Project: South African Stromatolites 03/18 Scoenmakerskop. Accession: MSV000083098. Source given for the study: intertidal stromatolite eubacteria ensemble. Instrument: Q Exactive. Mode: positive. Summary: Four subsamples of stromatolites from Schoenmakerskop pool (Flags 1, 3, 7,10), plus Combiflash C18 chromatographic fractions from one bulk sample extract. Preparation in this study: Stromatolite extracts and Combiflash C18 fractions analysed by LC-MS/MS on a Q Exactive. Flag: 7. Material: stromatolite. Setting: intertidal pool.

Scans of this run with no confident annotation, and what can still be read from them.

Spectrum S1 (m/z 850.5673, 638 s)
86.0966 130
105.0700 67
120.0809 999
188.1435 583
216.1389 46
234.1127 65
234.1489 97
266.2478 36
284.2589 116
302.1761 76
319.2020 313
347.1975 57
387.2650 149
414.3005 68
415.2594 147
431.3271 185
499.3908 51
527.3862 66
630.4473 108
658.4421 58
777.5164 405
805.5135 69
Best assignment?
Low-mass fragments fit 120.0809 C8H10N+, 105.0700 C8H9+, 86.0966 C5H12N+. Possible markers: 120.0809 (phenylalanine immonium). No confident formula. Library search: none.

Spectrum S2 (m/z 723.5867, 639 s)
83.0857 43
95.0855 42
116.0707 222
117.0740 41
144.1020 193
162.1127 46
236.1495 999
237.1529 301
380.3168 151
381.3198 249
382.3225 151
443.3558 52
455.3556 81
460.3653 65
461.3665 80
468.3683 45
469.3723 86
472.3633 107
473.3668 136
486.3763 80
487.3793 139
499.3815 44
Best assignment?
Low-mass fragments fit 144.1020 C7H14NO2+, 116.0707 C5H10NO2+. No confident formula. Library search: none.

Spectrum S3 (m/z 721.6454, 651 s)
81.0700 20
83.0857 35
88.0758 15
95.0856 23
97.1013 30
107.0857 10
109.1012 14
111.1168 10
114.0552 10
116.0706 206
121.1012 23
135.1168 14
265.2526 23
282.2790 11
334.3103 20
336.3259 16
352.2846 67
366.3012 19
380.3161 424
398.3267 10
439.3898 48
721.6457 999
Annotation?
Formula candidates: C44H85N2O5+ (100% of fragment height). If C44H85N2O5+: main product ions: 439.3898 C26H51N2O3+, 380.3161 C23H42NO3+, 366.3012 C22H40NO3+, 352.2846 C21H38NO3+, 334.3103 C22H40NO+, 265.2526 C18H33O+, 121.1012 C9H13+, 116.0706 C5H10NO2+, 97.1013 C7H13+, 95.0856 C7H11+, 83.0857 C6H11+, 81.0700 C6H9+. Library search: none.

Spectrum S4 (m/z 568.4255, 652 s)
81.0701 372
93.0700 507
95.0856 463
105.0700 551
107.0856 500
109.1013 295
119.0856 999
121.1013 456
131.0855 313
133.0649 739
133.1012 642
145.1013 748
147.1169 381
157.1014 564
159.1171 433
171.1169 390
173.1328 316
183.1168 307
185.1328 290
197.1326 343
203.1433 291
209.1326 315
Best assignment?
Tentative composition C40H55O2+. The selected precursor is its M+1 isotope peak.

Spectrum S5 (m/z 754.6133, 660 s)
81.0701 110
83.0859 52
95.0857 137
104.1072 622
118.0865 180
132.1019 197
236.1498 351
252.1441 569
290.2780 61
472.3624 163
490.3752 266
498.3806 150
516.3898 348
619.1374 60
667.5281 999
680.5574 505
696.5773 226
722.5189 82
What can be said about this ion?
Low-mass fragments fit 132.1019 C6H14NO2+, 118.0865 C5H12NO2+, 104.1072 C5H14NO+, 95.0857 C7H11+, 83.0859 C6H11+, 81.0701 C6H9+. Possible markers: 104.1072 (choline). Formula candidates: C44H85NO6P+ (65% of fragment height). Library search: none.

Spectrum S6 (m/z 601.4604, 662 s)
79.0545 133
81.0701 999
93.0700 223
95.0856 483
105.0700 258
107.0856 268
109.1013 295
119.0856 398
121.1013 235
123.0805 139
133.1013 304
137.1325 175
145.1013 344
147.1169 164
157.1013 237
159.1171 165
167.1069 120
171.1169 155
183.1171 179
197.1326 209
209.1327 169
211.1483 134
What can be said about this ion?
Low-mass fragments fit 171.1169 C13H15+, 159.1171 C12H15+, 157.1013 C12H13+, 147.1169 C11H15+, 145.1013 C11H13+, 137.1325 C10H17+, 133.1013 C10H13+, 123.0805 C8H11O+, 121.1013 C9H13+, 119.0856 C9H11+, 109.1013 C8H13+, 107.0856 C8H11+, 105.0700 C8H9+, 95.0856 C7H11+, 93.0700 C7H9+, 81.0701 C6H9+, 79.0545 C6H7+. Formula candidates: C34H66O6P+ (100% of fragment height); C41H61O3+ (100% of fragment height). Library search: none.

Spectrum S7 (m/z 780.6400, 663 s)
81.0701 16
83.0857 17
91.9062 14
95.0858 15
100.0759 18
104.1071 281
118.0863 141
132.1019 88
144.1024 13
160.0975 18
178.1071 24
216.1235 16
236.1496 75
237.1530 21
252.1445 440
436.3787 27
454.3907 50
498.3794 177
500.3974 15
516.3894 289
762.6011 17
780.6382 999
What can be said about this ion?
Low-mass fragments fit 132.1019 C6H14NO2+, 118.0863 C5H12NO2+, 104.1071 C5H14NO+. Possible markers: 104.1071 (choline). No confident formula. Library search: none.

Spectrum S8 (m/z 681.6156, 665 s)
81.0701 23 C6H9+
83.0856 32 C6H11+
95.0859 23 C7H11+
97.1013 28 C7H13+
109.1010 25 C8H13+
111.1172 12 C8H15+
115.0866 55 C5H11N2O+
116.0707 158 C5H10NO2+
121.1013 14 C9H13+
123.1169 12 C9H15+
129.1024 13 C6H13N2O+
135.1174 15 C10H15+
144.1019 16 C7H14NO2+
209.1914 12
292.2637 12 C19H34NO+
324.2532 70 C19H34NO3+
338.2691 228 C20H36NO3+
352.2836 26 C21H38NO3+
366.3004 51 C22H40NO3+
380.3198 15
397.3423 29 C23H45N2O3+
681.6174 999 C41H81N2O5+ precursor
What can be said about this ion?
Likely formula C41H80N2O5 ([M+H]+, ion C41H81N2O5+).
Candidates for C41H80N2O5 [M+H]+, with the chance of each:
  4% CCCCCCCCCCCCCCCCCCC(=O)OC(CCCCCCCC)CCCCCCCC(=O)NC(CCCN)C(=O)O
  3% CCCCCCCCCCCCCCCCCCCCC(=O)OC(CCCCCCC)CCCCCCC(=O)NC(CCCN)C(=O)O
  3% CCCCCCCCCCCCCCCCCC(=O)OC(CCCCCCCCC)CCCCCCCC(=O)NC(CCCN)C(=O)O
  90% other
